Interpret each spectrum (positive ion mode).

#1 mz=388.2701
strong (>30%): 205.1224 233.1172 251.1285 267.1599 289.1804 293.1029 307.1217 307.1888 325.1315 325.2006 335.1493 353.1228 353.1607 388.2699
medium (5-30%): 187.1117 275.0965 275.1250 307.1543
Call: C20H38NO6+; most likely C20H34O6 as [M+NH4]+. No structure assigned. Some main peaks are unassigned, so the spectrum may be mixed. tR 223 s.

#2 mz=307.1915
strong (>30%): 107.0859 [C8H11+] 135.0807 [C9H11O+] 149.0966 [C10H13O+] 159.1173 [C12H15+] 173.0964 [C12H13O+] 187.1119 [C13H15O+] 201.0918 201.1276 [C14H17O+] 205.1226 [C13H17O2+] 215.1068 229.0856 229.1227 [C15H17O2+ loss of C3H10O2] 243.1021 243.1373 247.0975 261.1133 289.1083 289.1442
Call: Best ion formula, uncertain: C18H27O4+. tR 224 s.

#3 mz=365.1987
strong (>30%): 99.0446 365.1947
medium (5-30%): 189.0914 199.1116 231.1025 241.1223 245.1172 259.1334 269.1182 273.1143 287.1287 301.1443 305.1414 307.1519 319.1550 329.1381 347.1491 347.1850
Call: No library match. No formula scored well. Fragments with one fitting formula: 99.0446 C5H7O2+. tR 225 s.

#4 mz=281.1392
strong (>30%): 119.0858 [C9H11+] 133.1017 [C10H13+] 161.0963 [C11H13O+] 175.0757 [C11H11O2+] 175.1119 [C12H15O+] 189.0913 [C12H13O2+ loss of C3H8O3] 189.1275 [C13H17O+ loss of C2H4O4] 203.1068 [C13H15O2+ loss of C2H6O3] 217.1223 [C14H17O2+ loss of CH2O2 + H2O] 221.0816 [C12H13O4+ loss of C3H8O] 221.1170 235.1328 245.1178 [C15H17O3+ loss of 2 H2O] 263.0828 263.1286 [C15H19O4+ loss of H2O] 281.1383 [precursor]
medium (5-30%): 147.0806 [C10H11O+] 203.0706 [C12H11O3+ loss of C3H10O2]
Call: C15H21O5+; most likely C15H20O5 as [M+H]+. No structure assigned. tR 227 s.

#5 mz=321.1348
strong (>30%): 243.1019 [C15H15O3+ loss of C2H6O3] 275.1294 [C16H19O4+ loss of CH2O2] 303.1241 [C17H19O5+ loss of H2O] 321.1342 [precursor]
medium (5-30%): 99.0448 [C5H7O2+] 173.0962 [C12H13O+] 187.1121 [C13H15O+] 201.0909 [C13H13O2+] 215.1068 [C14H15O2+] 216.1420 219.1008 229.1229 [C15H17O2+ loss of C2H4O4] 257.1181 [C16H17O3+ loss of CH2O2 + H2O] 257.1538 261.0774 [C14H13O5+ loss of C3H8O] 261.1133 [C15H17O4+ loss of C2H4O2] 261.1483 303.1608
Call: C17H21O6+; most likely C17H20O6 as [M+H]+. No structure assigned. tR 227 s.

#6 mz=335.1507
strong (>30%): 229.1216 289.1443 [C17H21O4+ loss of CH2O2] 317.1029 317.1391 [C18H21O5+ loss of H2O] 335.1490 [precursor]
medium (5-30%): 173.0967 [C12H13O+] 187.1123 [C13H15O+] 201.0913 [C13H13O2+] 215.1066 [C14H15O2+] 229.0864 [C14H13O3+] 243.1383 [C16H19O2+ loss of C2H4O4] 257.0819 [C15H13O4+ loss of C3H10O2] 257.1216 271.1339 [C17H19O3+ loss of CH2O2 + H2O] 273.1128 [C16H17O4+ loss of C2H6O2] 275.1285 [C16H19O4+ loss of C2H4O2] 299.1282 [C18H19O4+ loss of 2 H2O] 317.1756
Call: C18H23O6+; most likely C18H22O6 as [M+H]+. No structure assigned. tR 230 s.

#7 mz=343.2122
strong (>30%): 165.0912 [C10H13O2+] 203.1434 205.1226 233.1175 249.1488 [C15H21O3+ loss of C3H10O3] 251.1280 267.1593 [C15H23O4+ loss of C3H8O2] 307.1907 [C18H27O4+ loss of 2 H2O]
medium (5-30%): 83.0862 [C6H11+] 99.0810 [C6H11O+] 107.0860 [C8H11+] 159.1171 [C12H15+] 187.1120 [C13H15O+] 193.0863 221.1538 [C14H21O2+] 261.1851 [C17H25O2+ loss of CH6O4] 289.1797 325.2020 [C18H29O5+ loss of H2O]
Call: Best ion formula, uncertain: C18H31O6+. tR 230 s.

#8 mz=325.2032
strong (>30%): 107.0861 [C8H11+] 165.0910 [C10H13O2+] 187.1121 203.1431 [C14H19O+] 205.1226 [C13H17O2+] 233.1174 247.0964 251.1282 [C14H19O4+ loss of C4H10O] 307.1543
medium (5-30%): 121.1014 [C9H13+] 135.0807 [C9H11O+] 145.1016 [C11H13+] 159.1171 [C12H15+] 163.1120 [C11H15O+] 179.1066 [C11H15O2+] 217.1589 [C15H21O+] 219.1023 247.1329 [C15H19O3+ loss of C3H10O2]
Call: C18H29O5+; most likely C18H28O5 as [M+H]+. No structure assigned. tR 230 s.

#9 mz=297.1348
strong (>30%): 145.1013 149.0967 159.0806 173.0960 177.0912 191.1070 201.0908 205.0867 205.1221 219.1018 233.1171 237.1111 247.0962 251.1285 261.1130 265.1077 279.1235 297.1328
Call: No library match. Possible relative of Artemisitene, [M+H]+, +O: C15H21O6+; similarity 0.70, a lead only. Formula candidates: C15H21O6+ (score 0.62, explains 70%). If right, neutral C15H20O6, [M+H]+. Assuming C15H21O6+: fragment formulas: 279.1235 C15H19O5+, 265.1077 C14H17O5+, 261.1130 C15H17O4+, 251.1285 C14H19O4+, 219.1018 C13H15O3+, 205.0867 C12H13O3+, 191.1070 C12H15O2+, 177.0912 C11H13O2+, 173.0960 C12H13O+, 159.0806 C11H11O+, 149.0967 C10H13O+, 145.1013 C11H13+. tR 231 s.

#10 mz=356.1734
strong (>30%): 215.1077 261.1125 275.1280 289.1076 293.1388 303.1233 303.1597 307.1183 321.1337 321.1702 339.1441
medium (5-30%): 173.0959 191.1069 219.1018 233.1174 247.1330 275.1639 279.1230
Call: Reads as calcium adduct ion (CaC13H32O8+). A better scan would help confirm this. tR 231 s.

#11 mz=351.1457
strong (>30%): 231.1017 [C14H15O3+] 245.1182 [C15H17O3+] 273.1134 [C16H17O4+ loss of C2H6O3] 305.1398 [C17H21O5+ loss of CH2O2] 333.1344 [C18H21O6+ loss of H2O] 333.1733 351.1445 [precursor]
medium (5-30%): 135.0808 [C9H11O+] 161.0963 [C11H13O+] 185.0962 [C13H13O+] 217.1227 [C14H17O2+] 227.1069 [C15H15O2+] 259.1333 [C16H19O3+ loss of C2H4O4] 287.1293 [C17H19O4+ loss of CH2O2 + H2O] 287.1655 315.1238 [C18H19O5+ loss of 2 H2O] 315.1609 319.1191 [C17H19O6+ loss of CH4O]
Call: C18H23O7+; most likely C18H22O7 as [M+H]+. No structure assigned. tR 232 s.

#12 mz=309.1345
strong (>30%): 161.0967 [C11H13O+] 189.0911 [C12H13O2+] 203.1070 [C13H15O2+] 217.1225 [C14H17O2+ loss of C2H4O4] 231.1022 [C14H15O3+ loss of C2H6O3] 245.1174 [C15H17O3+ loss of CH2O2 + H2O] 249.1124 [C14H17O4+ loss of C2H4O2] 263.1284 [C15H19O4+ loss of CH2O2] 277.1079 [C15H17O5+ loss of CH4O] 291.1234 [C16H19O5+ loss of H2O] 292.1550 309.1334 [precursor]
medium (5-30%): 157.1015 [C12H13+] 175.0754 [C11H11O2+] 175.1123 [C12H15O+] 203.0708 [C12H11O3+] 217.0872 [C13H13O3+ loss of C3H8O3] 291.1597
Call: C16H21O6+; most likely C16H20O6 as [M+H]+. No structure assigned. tR 232 s.

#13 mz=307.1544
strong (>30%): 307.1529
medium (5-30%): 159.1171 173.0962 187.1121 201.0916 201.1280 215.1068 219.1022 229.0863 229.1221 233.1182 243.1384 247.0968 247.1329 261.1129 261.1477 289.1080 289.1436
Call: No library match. No formula scored well. Neutral losses: C2H6O to 261.1129, CH2O2 + H2O to 243.1384. Fragments with one fitting formula: 159.1171 C12H15+. tR 233 s.

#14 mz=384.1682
strong (>30%): 117.0913 [C6H13O2+] 243.1380 [C16H19O2+] 289.1085 [C16H17O5+ loss of C2H9NO3] 289.1446 [C17H21O4+ loss of CH5NO4] 303.1241 [C17H19O5+ loss of CH7NO3] 303.1607 321.1344 [C17H21O6+ loss of CH5NO2] 321.1719 331.1557 349.1291 [C18H21O7+ loss of H2O + NH3] 349.1664 349.2034 367.1393 [C18H23O8+ loss of NH3] 367.1772
medium (5-30%): 271.1341 [C17H19O3+] 285.1499 307.1189 [C16H19O6+ loss of C2H7NO2] 335.1142 [C17H19O7+ loss of CH7NO]
Call: C18H26NO8+; most likely C18H22O8 as [M+NH4]+. No structure assigned. tR 236 s.

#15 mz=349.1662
strong (>30%): 271.1339 [C17H19O3+ loss of C2H6O3] 285.1493 [C18H21O3+ loss of CH2O2 + H2O] 303.1598 [C18H23O4+ loss of CH2O2] 331.1180 331.1552 [C19H23O5+ loss of H2O] 349.1651 [precursor]
medium (5-30%): 107.0860 [C8H11+] 123.0809 [C8H11O+] 173.0964 [C12H13O+] 201.0910 [C13H13O2+] 215.1068 [C14H15O2+] 243.1393 [C16H19O2+] 257.1545 [C17H21O2+ loss of C2H4O4] 271.0972 [C16H15O4+ loss of C3H10O2] 289.1081 [C16H17O5+ loss of C3H8O] 289.1416 313.1439 [C19H21O4+ loss of 2 H2O] 331.1919
Call: C19H25O6+; most likely C19H24O6 as [M+H]+. No structure assigned. tR 237 s.

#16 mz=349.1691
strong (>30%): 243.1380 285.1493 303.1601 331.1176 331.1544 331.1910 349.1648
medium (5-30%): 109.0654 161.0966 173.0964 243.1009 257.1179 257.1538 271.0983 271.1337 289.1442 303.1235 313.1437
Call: Reads as calcium adduct ion (CaC15H32NO3Cl+). tR 239 s.

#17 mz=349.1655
strong (>30%): 243.1388 [C16H19O2+] 271.1335 [C17H19O3+ loss of C2H6O3] 285.1491 [C18H21O3+ loss of CH2O2 + H2O] 289.1442 [C17H21O4+ loss of C2H4O2] 303.1591 [C18H23O4+ loss of CH2O2] 331.1179 331.1545 [C19H23O5+ loss of H2O] 331.1933 349.1652 [precursor]
medium (5-30%): 119.0860 [C9H11+] 135.0808 [C9H11O+] 225.1276 [C16H17O+] 243.1013 257.1542 [C17H21O2+ loss of C2H4O4] 271.0974 [C16H15O4+ loss of C3H10O2] 285.1131 [C17H17O4+ loss of C2H8O2] 289.1079 [C16H17O5+ loss of C3H8O] 303.1234 [C17H19O5+ loss of C2H6O]
Call: C19H25O6+; most likely C19H24O6 as [M+H]+. No structure assigned. tR 239 s.
Chance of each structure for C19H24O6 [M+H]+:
  Eurycomalactone, CC1=CC(=O)C(O)C2(C)C1CC(=O)C1(C)C3C(=O)OC(C3C)C(O)C12 0.07
  C=C(C)C1CC=C2C(=O)OC(CC3(C)CC(=O)C(CC(=O)C1)O3)C2O 0.07
  Eremantholide A, CC1=CC2OC(=O)C3(C)C2C(CC2(C)OC1=CC2=O)OC3(O)C(C)C 0.07
  Abyssomicin I, CC1CCC(=O)C2=C3OC4(C)C(C)CC3(OC2=O)C(C=CC1O)C4O 0.05
  something else 0.74

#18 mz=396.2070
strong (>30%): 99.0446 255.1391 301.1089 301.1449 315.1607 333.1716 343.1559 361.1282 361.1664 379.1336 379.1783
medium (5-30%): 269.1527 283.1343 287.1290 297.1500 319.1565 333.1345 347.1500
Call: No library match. No formula scored well. Fragments with one fitting formula: 99.0446 C5H7O2+. tR 240 s.

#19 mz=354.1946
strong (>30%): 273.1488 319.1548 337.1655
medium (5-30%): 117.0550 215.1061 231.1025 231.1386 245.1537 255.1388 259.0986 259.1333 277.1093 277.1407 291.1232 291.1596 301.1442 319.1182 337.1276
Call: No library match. No formula scored well. Fragments with one fitting formula: 117.0550 C5H9O3+. tR 240 s.

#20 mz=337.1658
strong (>30%): 135.0809 [C9H11O+] 189.0908 203.1071 [C13H15O2+] 213.1268 215.1066 217.0865 [C13H13O3+] 231.1027 [C14H15O3+] 231.1374 245.1172 [C15H17O3+ loss of C3H8O3] 259.0987 [C15H15O4+ loss of C3H10O2] 259.1339 [C16H19O3+ loss of C2H6O3] 273.1490 [C17H21O3+ loss of CH2O2 + H2O] 277.1440 [C16H21O4+ loss of C2H4O2] 291.1593 [C17H23O4+ loss of CH2O2] 301.1443 [C18H21O4+ loss of 2 H2O] 319.1183 319.1547 [C18H23O5+ loss of H2O] 337.1646 [precursor]
Call: Best ion formula, uncertain: C18H25O6+. tR 241 s.

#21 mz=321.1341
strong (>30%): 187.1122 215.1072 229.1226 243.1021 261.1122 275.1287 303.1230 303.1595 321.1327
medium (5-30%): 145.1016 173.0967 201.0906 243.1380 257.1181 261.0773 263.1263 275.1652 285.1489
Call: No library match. No formula scored well. Neutral losses: CH2O2 to 275.1287, CH2O2 + H2O to 257.1181, C6H8O6 to 145.1016. Fragments with one fitting formula: 145.1016 C11H13+. tR 243 s.

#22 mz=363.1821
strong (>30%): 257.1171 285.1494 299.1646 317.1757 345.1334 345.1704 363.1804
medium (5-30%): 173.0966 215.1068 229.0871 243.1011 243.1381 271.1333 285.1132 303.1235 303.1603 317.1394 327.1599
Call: Reads as calcium adduct ion (CaC17H32O4Na+). tR 246 s.

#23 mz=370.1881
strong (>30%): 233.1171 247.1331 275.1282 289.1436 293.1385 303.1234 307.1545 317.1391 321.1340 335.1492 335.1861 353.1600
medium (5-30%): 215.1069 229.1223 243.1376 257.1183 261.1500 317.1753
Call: Reads as calcium adduct ion (CaC17H32NO5+). tR 246 s.

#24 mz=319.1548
strong (>30%): 217.1222 219.1384 [C14H19O2+] 319.1544 [precursor]
medium (5-30%): 175.0756 [C11H11O2+] 189.1276 [C13H17O+] 213.0907 227.1068 [C15H15O2+ loss of C3H8O3] 231.1026 [C14H15O3+ loss of C4H8O2] 241.1217 245.1174 [C15H17O3+ loss of C3H6O2] 259.0963 259.1331 [C16H19O3+ loss of C2H4O2] 273.1145 [C16H17O4+ loss of C2H6O] 273.1490 [C17H21O3+ loss of CH2O2] 287.1284 [C17H19O4+ loss of CH4O] 301.1077 301.1440 [C18H21O4+ loss of H2O] 301.1803
Call: Ion formula C18H23O5+; adduct and structure open. tR 248 s.

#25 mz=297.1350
strong (>30%): 137.0597 [C8H9O2+] 145.1012 [C11H13+] 167.0704 [C9H11O3+] 173.0961 [C12H13O+] 177.0912 [C11H13O2+] 191.0703 [C11H11O3+] 191.1067 [C12H15O2+] 191.1430 [C13H19O+] 195.1015 201.0911 [C13H13O2+ loss of C2H8O4] 205.0863 [C12H13O3+ loss of C3H8O3] 205.1223 [C13H17O2+ loss of C2H4O4] 219.1018 [C13H15O3+ loss of C2H6O3] 237.1121 [C13H17O4+ loss of C2H4O2] 251.1275 265.1078 [C14H17O5+ loss of CH4O] 279.1238 [C15H19O5+ loss of H2O]
medium (5-30%): 135.0807 [C9H11O+]
Call: C15H21O6+; most likely C15H20O6 as [M+H]+. No structure assigned. tR 249 s.

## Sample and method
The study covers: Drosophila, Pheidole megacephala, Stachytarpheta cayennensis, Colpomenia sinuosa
MS platform: Q Exactive
Sample metadata: latitude and longitude as deposited: 21.59 N, 157.95 W; material: seawater dissolved organic matter; method: C18 reverse phase, positive mode, Q Exactive; extract: methanol (100%)
Project: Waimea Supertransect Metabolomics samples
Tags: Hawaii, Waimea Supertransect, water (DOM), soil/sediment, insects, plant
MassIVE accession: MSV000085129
